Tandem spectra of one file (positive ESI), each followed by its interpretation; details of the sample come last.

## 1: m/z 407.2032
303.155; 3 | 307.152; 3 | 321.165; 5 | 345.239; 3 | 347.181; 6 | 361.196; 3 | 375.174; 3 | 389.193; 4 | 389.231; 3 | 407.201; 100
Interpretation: Likely formula C20H32O7 ([M+Na]+, ion C20H32NaO7+). It comes off at 7.3 min.
Annotated peaks: 303.155 = C16H24NaO4+; 307.152 = C17H23O5+; 321.165 = C16H26NaO5+; 347.181 = C18H28NaO5+; 389.193 = C20H30NaO6+; 407.201 = C20H32NaO7+ (precursor)

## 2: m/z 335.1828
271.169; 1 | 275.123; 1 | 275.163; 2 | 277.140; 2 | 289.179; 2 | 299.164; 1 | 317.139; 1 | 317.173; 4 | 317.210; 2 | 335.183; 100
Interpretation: Tentative composition C17H28NaO5+. A better scan would help confirm this. It comes off at 6.9 min.
Annotated peaks: 275.163 = C17H23O3+; 277.140 = C14H22NaO4+; 335.183 = C17H28NaO5+ (precursor)

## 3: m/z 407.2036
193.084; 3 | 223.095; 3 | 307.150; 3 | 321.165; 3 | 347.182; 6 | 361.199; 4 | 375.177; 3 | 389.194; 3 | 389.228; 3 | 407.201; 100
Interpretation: Likely formula C20H32O7 ([M+Na]+, ion C20H32NaO7+). It comes off at 7.1 min.
Annotated peaks: 223.095 = C12H15O4+; 307.150 = C15H24NaO5+; 347.182 = C18H28NaO5+; 375.177 = C19H28NaO6+; 407.201 = C20H32NaO7+ (precursor)

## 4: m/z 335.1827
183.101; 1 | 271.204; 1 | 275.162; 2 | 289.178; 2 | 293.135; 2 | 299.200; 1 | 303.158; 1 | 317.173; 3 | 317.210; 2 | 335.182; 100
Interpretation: Tentative composition C17H28NaO5+. A better scan would help confirm this. It comes off at 7.3 min.
Annotated peaks: 183.101 = C10H15O3+; 275.162 = C15H24NaO3+; 293.135 = C14H22NaO5+; 335.182 = C17H28NaO5+ (precursor)

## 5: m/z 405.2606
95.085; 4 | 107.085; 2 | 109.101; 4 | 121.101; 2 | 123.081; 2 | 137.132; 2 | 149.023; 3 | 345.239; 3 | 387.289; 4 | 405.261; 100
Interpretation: Tentative composition C22H38NaO5+. This ion alone may not settle the call. It comes off at 9.7 min.
Annotated peaks: 95.085 = C7H11+; 107.085 = C8H11+; 109.101 = C8H13+; 121.101 = C9H13+; 123.081 = C8H11O+; 137.132 = C10H17+; 149.023 = C8H5O3+; 345.239 = C20H34NaO3+; 405.261 = C22H38NaO5+ (precursor)

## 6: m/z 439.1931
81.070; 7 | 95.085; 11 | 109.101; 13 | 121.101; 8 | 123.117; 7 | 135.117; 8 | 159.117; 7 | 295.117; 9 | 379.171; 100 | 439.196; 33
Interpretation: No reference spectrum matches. No formula scored well. Mass differences fit C2H4O2 to 379.171. Small ions: 121.101 C9H13+, 109.101 C8H13+, 95.085 C7H11+. It comes off at 9.4 min.

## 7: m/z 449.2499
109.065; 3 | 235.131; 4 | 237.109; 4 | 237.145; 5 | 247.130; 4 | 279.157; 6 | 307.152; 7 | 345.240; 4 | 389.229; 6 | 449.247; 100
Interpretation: Tentative composition C23H38NaO7+. It comes off at 8.6 min.
Annotated peaks: 109.065 = C7H9O+; 235.131 = C14H19O3+; 237.109 = C11H18NaO4+; 237.145 = C12H22NaO3+; 247.130 = C13H20NaO3+; 389.229 = C21H34NaO5+; 449.247 = C23H38NaO7+ (precursor)

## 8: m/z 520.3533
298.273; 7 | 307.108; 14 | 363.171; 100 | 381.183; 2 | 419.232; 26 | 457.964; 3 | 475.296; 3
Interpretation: Tentatively bis(2,4-ditert-butylphenyl) ethyl phosphate, CCOP(=O)(Oc1ccc(C(C)(C)C)cc1C(C)(C)C)Oc1ccc(C(C)(C)C)cc1C(C)(C)C (C30H47O4P, [M+NH4]+). It comes off at 12.0 min.
Candidates for C30H47O4P [M+NH4]+, with the chance of each: bis(2,4-ditert-butylphenyl) ethyl phosphate, CCOP(=O)(Oc1ccc(C(C)(C)C)cc1C(C)(C)C)Oc1ccc(C(C)(C)C)cc1C(C)(C)C (0.62); not listed (0.38)
Annotated peaks: 307.108 = C16H20O4P+; 363.171 = C20H28O4P+; 419.232 = C24H36O4P+

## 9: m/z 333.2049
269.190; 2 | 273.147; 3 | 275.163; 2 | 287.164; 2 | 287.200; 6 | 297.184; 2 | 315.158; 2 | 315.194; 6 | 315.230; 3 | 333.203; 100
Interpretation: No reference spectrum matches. No formula scored well. Mass differences fit H2O to 315.194, 2 H2O to 297.184, CH2O2 to 287.200, C2H6O to 287.164. It comes off at 7.6 min.

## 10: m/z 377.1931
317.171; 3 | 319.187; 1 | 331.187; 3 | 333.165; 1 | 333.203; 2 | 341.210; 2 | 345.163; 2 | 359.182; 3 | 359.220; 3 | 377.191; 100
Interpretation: Tentative composition C19H30NaO6+. A better scan would help confirm this. It comes off at 7.2 min.
Annotated peaks: 317.171 = C17H26NaO4+; 319.187 = C17H28NaO4+; 331.187 = C18H28NaO4+; 333.165 = C17H26NaO5+; 333.203 = C18H30NaO4+; 359.182 = C19H28NaO5+; 377.191 = C19H30NaO6+ (precursor)

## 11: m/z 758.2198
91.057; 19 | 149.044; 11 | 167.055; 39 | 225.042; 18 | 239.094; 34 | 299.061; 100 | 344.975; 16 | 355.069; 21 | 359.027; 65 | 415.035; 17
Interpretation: Likely siloxane background ion. It comes off at 11.6 min.

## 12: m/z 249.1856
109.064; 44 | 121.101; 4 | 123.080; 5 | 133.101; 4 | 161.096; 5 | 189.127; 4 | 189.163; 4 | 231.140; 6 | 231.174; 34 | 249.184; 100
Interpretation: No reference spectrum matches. No formula scored well. Mass differences fit H2O to 231.174. Small ions: 133.101 C10H13+, 123.080 C8H11O+, 121.101 C9H13+, 109.064 C7H9O+. It comes off at 8.0 min.

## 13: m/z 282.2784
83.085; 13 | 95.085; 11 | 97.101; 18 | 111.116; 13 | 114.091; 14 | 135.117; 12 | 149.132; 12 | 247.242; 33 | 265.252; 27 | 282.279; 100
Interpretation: A weak lead: FA 18:1 amide, C18H35NO, [M+H]+. It comes off at 10.5 min.
Annotated peaks: 83.085 = C6H11+; 95.085 = C7H11+; 97.101 = C7H13+; 111.116 = C8H15+; 114.091 = C6H12NO+; 135.117 = C10H15+; 149.132 = C11H17+; 247.242 = C18H31+; 265.252 = C18H33O+; 282.279 = C18H36NO+ (precursor)

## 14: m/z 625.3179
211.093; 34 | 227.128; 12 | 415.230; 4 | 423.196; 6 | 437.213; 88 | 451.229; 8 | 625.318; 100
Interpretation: Tentative composition C30H50NaO12+. It comes off at 8.5 min.
Annotated peaks: 211.093 = C9H16NaO4+; 227.128 = C12H19O4+; 415.230 = C19H36NaO8+; 437.213 = C21H34NaO8+; 451.229 = C22H36NaO8+; 625.318 = C30H50NaO12+ (precursor)

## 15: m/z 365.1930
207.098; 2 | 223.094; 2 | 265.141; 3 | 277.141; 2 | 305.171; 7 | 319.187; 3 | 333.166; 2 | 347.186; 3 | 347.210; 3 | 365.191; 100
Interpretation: Likely formula C18H30O6 ([M+Na]+, ion C18H30NaO6+). It comes off at 7.5 min.
Annotated peaks: 207.098 = C10H16NaO3+; 223.094 = C10H16NaO4+; 265.141 = C13H22NaO4+; 277.141 = C14H22NaO4+; 305.171 = C16H26NaO4+; 319.187 = C17H28NaO4+; 333.166 = C17H26NaO5+; 365.191 = C18H30NaO6+ (precursor)

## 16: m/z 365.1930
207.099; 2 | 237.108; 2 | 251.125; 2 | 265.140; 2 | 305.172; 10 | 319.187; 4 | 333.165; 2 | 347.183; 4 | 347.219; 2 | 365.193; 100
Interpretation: Tentative composition C18H30NaO6+. It comes off at 7.1 min.
Annotated peaks: 207.099 = C10H16NaO3+; 237.108 = C11H18NaO4+; 251.125 = C12H20NaO4+; 265.140 = C13H22NaO4+; 305.172 = C16H26NaO4+; 319.187 = C17H28NaO4+; 333.165 = C17H26NaO5+; 365.193 = C18H30NaO6+ (precursor)

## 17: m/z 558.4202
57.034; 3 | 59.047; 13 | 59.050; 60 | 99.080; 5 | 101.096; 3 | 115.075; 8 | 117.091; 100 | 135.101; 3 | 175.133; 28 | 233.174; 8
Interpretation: Likely PPG (9), CC(O)COC(C)COC(C)COC(C)COC(C)COC(C)COC(C)COC(C)COC(C)CO (C27H56O10, [M+NH4]+). Class: Organooxygen compounds. It comes off at 7.8 min.
Candidates for C27H56O10 [M+NH4]+, with the chance of each: PPG (9), CC(O)COC(C)COC(C)COC(C)COC(C)COC(C)COC(C)COC(C)COC(C)CO (0.70); not listed (0.30)
Annotated peaks: 59.050 = C3H7O+; 99.080 = C6H11O+; 115.075 = C6H11O2+; 117.091 = C6H13O2+; 175.133 = C9H19O3+; 233.174 = C12H25O4+

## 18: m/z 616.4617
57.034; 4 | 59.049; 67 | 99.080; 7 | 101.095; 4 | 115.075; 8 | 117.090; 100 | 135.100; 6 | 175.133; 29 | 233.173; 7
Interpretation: Likely PPG (10), CC(O)COC(C)COC(C)COC(C)COC(C)COC(C)COC(C)COC(C)COC(C)COC(C)CO (C30H62O11, [M+NH4]+). Class: Organooxygen compounds. It comes off at 8.3 min.
Candidates for C30H62O11 [M+NH4]+, with the chance of each: PPG (10), CC(O)COC(C)COC(C)COC(C)COC(C)COC(C)COC(C)COC(C)COC(C)COC(C)CO (0.81); CC(O)COC(C)COC(C)COC(C)COC(C)COCC(C)OCC(C)OCC(C)OCC(C)OCC(C)O (0.06); not listed (0.13)
Annotated peaks: 59.049 = C3H7O+; 99.080 = C6H11O+; 101.095 = C6H13O+; 115.075 = C6H11O2+; 117.090 = C6H13O2+; 135.100 = C6H15O3+; 175.133 = C9H19O3+; 233.173 = C12H25O4+

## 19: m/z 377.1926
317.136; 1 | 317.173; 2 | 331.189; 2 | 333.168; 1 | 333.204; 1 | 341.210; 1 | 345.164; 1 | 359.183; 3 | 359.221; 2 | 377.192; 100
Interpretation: Tentative composition C19H30NaO6+. A better scan would help confirm this. It comes off at 6.8 min.
Annotated peaks: 317.173 = C19H25O4+; 377.192 = C19H30NaO6+ (precursor)

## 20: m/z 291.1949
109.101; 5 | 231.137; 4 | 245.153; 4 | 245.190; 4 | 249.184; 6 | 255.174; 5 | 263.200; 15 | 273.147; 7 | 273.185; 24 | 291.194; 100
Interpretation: Ion formula C18H27O3+; adduct and structure open. It comes off at 7.1 min.
Annotated peaks: 109.101 = C8H13+; 231.137 = C15H19O2+; 245.153 = C16H21O2+; 249.184 = C16H25O2+; 255.174 = C18H23O+; 263.200 = C17H27O2+; 291.194 = C18H27O3+ (precursor)

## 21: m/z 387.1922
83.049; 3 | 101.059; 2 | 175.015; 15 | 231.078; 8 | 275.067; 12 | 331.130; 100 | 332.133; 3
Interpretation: Tentative composition C21H32KO4+. This ion alone may not settle the call. It comes off at 8.4 min.
Annotated peaks: 175.015 = C8H8KO2+; 231.078 = C12H16KO2+; 275.067 = C13H16KO4+; 331.130 = C17H24KO4+

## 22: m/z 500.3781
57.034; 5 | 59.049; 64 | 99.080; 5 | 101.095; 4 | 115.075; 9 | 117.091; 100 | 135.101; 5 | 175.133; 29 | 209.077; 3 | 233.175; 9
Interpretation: Likely PPG (8), CC(O)COC(C)COC(C)COC(C)COC(C)COC(C)COC(C)COC(C)CO (C24H50O9, [M+NH4]+). Class: Organooxygen compounds. It comes off at 7.2 min.
Candidates for C24H50O9 [M+NH4]+, with the chance of each: PPG (8), CC(O)COC(C)COC(C)COC(C)COC(C)COC(C)COC(C)COC(C)CO (0.71); CC(O)COC(C)COC(C)COC(C)COCC(C)OCC(C)OCC(C)OCC(C)O (0.06); not listed (0.23)
Annotated peaks: 57.034 = C3H5O+; 59.049 = C3H7O+; 99.080 = C6H11O+; 115.075 = C6H11O2+; 117.091 = C6H13O2+; 135.101 = C6H15O3+; 175.133 = C9H19O3+; 233.175 = C12H25O4+

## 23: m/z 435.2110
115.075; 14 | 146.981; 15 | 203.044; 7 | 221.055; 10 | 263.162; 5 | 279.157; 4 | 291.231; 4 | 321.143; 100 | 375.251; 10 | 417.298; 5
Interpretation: Likely formula C18H37O8P ([M+Na]+, ion C18H37NaO8P+). Class: Organic phosphoric acids and derivatives. It comes off at 9.3 min.
Candidates for C18H37O8P [M+Na]+, with the chance of each: bis(2-butoxyethyl) 2-(4-oxobutoxy)ethyl phosphate, CCCCOCCOP(=O)(OCCOCCCC)OCCOCCCC=O (0.11); CCCCOCCOP(=O)(OCCOCCCC)OCCOC(=O)CCC (in silico) (0.08); CCCCOCCOP(=O)(OCCOCCCC)OCCOC(=O)C(C)C (in silico) (0.03); not listed (0.78)
Annotated peaks: 115.075 = C6H11O2+; 146.981 = C2H5NaO4P+; 203.044 = C6H13NaO4P+; 221.055 = C6H15NaO5P+; 263.162 = C16H23O3+; 321.143 = C12H27NaO6P+

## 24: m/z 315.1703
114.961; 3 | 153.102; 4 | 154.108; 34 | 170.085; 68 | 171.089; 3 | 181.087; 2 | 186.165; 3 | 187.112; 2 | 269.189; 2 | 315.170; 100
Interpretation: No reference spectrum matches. No formula scored well. Small ions: 154.108 C6H12N5+, 153.102 C8H13N2O+. It comes off at 9.3 min.

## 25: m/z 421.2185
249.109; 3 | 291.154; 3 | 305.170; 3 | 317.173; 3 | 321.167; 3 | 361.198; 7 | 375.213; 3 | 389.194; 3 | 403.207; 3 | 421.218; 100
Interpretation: Tentative composition C21H34NaO7+. It comes off at 7.5 min.
Annotated peaks: 249.109 = C12H18NaO4+; 317.173 = C19H25O4+; 361.198 = C19H30NaO5+; 375.213 = C20H32NaO5+; 403.207 = C21H32NaO6+; 421.218 = C21H34NaO7+ (precursor)

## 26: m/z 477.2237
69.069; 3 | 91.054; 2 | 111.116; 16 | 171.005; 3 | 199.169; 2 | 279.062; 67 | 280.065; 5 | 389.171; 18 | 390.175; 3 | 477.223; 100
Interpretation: Tentatively CC(C)C(=O)OCC(C)(C)C(OC(=O)c1ccccc1C(=O)OCc1ccccc1)C(C)C or a related isomer (C27H34O6, [M+Na]+). Class: Benzene and substituted derivatives. It comes off at 10.4 min.
Candidates for C27H34O6 [M+Na]+, with the chance of each: CC(C)C(=O)OCC(C)(C)C(OC(=O)c1ccccc1C(=O)OCc1ccccc1)C(C)C (0.56); CCCC(=O)OCC(C)(C)C(OC(=O)c1ccccc1C(=O)OCc1ccccc1)C(C)C (0.08); CC(C)C(=O)OC(C(C)C)C(C)(C)COC(=O)c1ccccc1C(=O)OCc1ccccc1 (in silico) (0.03); not listed (0.33)
Annotated peaks: 69.069 = C5H9+; 111.116 = C8H15+; 279.062 = C15H12NaO4+; 389.171 = C23H26NaO4+; 477.223 = C27H34NaO6+ (precursor)

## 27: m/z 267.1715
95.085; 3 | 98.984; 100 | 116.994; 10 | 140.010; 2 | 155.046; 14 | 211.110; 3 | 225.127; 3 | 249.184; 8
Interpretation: Likely Tributyl phosphate, CCCCOP(=O)(OCCCC)OCCCC (C12H27O4P, [M+H]+). Class: Organic phosphoric acids and derivatives. It comes off at 9.3 min.
Candidates for C12H27O4P [M+H]+, with the chance of each: Tributyl phosphate, CCCCOP(=O)(OCCCC)OCCCC (0.83); not listed (0.17)
Annotated peaks: 98.984 = H4O4P+; 155.046 = C4H12O4P+

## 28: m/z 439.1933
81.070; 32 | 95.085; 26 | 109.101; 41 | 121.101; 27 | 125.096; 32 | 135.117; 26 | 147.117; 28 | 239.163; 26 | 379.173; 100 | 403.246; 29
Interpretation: Likely formula C20H32O9 ([M+Na]+, ion C20H32NaO9+). A better scan would help confirm this. It comes off at 9.2 min.
Annotated peaks: 81.070 = C6H9+; 95.085 = C7H11+; 109.101 = C8H13+; 121.101 = C9H13+; 125.096 = C8H13O+; 135.117 = C10H15+; 147.117 = C11H15+; 239.163 = C14H23O3+; 379.173 = C20H27O7+

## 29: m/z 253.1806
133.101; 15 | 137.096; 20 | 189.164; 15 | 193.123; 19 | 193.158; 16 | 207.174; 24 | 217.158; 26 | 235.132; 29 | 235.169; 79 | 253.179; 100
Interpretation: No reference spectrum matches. No formula scored well. Mass differences fit H2O to 235.169, CH2O2 to 207.174, C2H4O2 to 193.158, CH2O2 + H2O to 189.164. Small ions: 137.096 C9H13O+, 133.101 C10H13+. It comes off at 7.7 min.

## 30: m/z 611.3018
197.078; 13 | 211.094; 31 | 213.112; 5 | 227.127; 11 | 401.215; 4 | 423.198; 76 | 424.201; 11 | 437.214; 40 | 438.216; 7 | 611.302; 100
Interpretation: Tentative composition C29H48NaO12+. It comes off at 8.2 min.
Annotated peaks: 197.078 = C8H14NaO4+; 211.094 = C9H16NaO4+; 213.112 = C11H17O4+; 227.127 = C12H19O4+; 401.215 = C20H33O8+; 423.198 = C20H32NaO8+; 437.214 = C21H34NaO8+; 611.302 = C29H48NaO12+ (precursor)

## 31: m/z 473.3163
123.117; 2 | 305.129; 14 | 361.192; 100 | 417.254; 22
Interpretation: Tentative composition C29H46O3P+. Class: Benzene and substituted derivatives. It comes off at 11.3 min.
Candidates for C29H45O3P [M+H]+, with the chance of each: CC(C)(C)c1ccc(OP(C)(=O)Oc2ccc(C(C)(C)C)cc2C(C)(C)C)c(C(C)(C)C)c1 (0.30); bis(2,4-ditert-butylphenyl) methyl phosphite, COP(Oc1ccc(C(C)(C)C)cc1C(C)(C)C)Oc1ccc(C(C)(C)C)cc1C(C)(C)C (0.11); Cc1cc(C(C)(C)C)c(OP(O)Oc2ccc(C(C)(C)C)cc2C(C)(C)C)c(C(C)(C)C)c1 (0.04); Cc1cc(C(C)(C)C)cc(C(C)(C)C)c1OP(O)Oc1ccc(C(C)(C)C)cc1C(C)(C)C (0.03); not listed (0.52)
Annotated peaks: 305.129 = C17H22O3P+; 361.192 = C21H30O3P+; 417.254 = C25H38O3P+

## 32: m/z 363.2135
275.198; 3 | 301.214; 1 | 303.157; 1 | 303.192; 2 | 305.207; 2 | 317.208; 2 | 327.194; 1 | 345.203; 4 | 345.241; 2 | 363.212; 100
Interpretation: Likely formula C19H32O5 ([M+Na]+, ion C19H32NaO5+). It comes off at 8.1 min.
Annotated peaks: 301.214 = C18H30NaO2+; 303.192 = C17H28NaO3+; 317.208 = C18H30NaO3+; 345.203 = C19H30NaO4+; 363.212 = C19H32NaO5+ (precursor)

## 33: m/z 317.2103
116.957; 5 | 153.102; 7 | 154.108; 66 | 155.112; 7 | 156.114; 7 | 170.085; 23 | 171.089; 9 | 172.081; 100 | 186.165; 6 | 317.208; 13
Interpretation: Ion formula C20H29O3+; adduct and structure open. A better scan would help confirm this. It comes off at 9.3 min.

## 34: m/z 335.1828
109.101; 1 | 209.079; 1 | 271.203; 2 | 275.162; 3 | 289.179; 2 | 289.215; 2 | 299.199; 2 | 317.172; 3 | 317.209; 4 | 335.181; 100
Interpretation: Tentative composition C17H28NaO5+. A better scan would help confirm this. It comes off at 7.7 min.
Annotated peaks: 109.101 = C8H13+; 209.079 = C9H14NaO4+; 275.162 = C17H23O3+; 335.181 = C17H28NaO5+ (precursor)

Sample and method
Source given for the study: environmental samples
Mass spectrometer: LTQ Orbitrap Elite
Study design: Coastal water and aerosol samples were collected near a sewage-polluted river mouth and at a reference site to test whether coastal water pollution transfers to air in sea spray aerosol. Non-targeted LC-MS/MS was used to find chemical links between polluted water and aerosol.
This injection: material: sea spray aerosol on filter
Project: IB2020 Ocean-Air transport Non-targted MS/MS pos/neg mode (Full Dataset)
